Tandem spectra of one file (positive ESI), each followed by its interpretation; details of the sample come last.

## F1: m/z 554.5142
(264.268,100) [C18H34N+] | (60.045,23) [C2H6NO+] | (282.279,17) [C18H36NO+] | (252.269,14) [C17H34N+] | (280.262,13) [C18H34NO+] | (536.502,8) [C34H66NO3+ loss of H2O] | (265.271,7) | (82.065,5) [C5H8N+] | (255.232,5) [C16H31O2+] | (95.085,5) [C7H11+]
ID: Probably Cer 34:1;O3, C34H67NO4, as [M+H]+. Confidence 0.84. Elutes at 9.4 min.

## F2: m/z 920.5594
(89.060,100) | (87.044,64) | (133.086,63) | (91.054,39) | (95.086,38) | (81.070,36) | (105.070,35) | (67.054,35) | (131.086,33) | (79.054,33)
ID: Small ions: 131.086 C10H11+, 105.070 C8H9+, 95.086 C7H11+, 91.054 C7H7+, 89.060 C4H9O2+, 87.044 C4H7O2+, 81.070 C6H9+, 79.054 C6H7+, 67.054 C5H7+. No confident formula. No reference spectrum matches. Elutes at 7.9 min.

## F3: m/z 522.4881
(60.045,100) [C2H6NO+] | (266.248,29) [C17H32NO+] | (280.263,22) [C18H34NO+] | (227.201,11) [C14H27O2+] | (311.293,8) [C20H39O2+] | (95.086,8) [C7H11+] | (57.070,7) [C4H9+] | (248.237,6) [C17H30N+] | (284.258,6) [C17H34NO2+] | (71.086,6) [C5H11+]
ID: C33H64NO3+; most likely C33H65NO4 as [M+H-H2O]+. No structure assigned. Confidence 0.85. Elutes at 9.2 min.

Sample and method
Species: Homo sapiens
Mass spectrometer: Q Exactive
Study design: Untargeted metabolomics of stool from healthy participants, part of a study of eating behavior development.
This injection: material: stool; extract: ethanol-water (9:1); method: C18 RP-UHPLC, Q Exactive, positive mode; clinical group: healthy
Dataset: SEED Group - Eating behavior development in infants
Keywords: Metabolomics
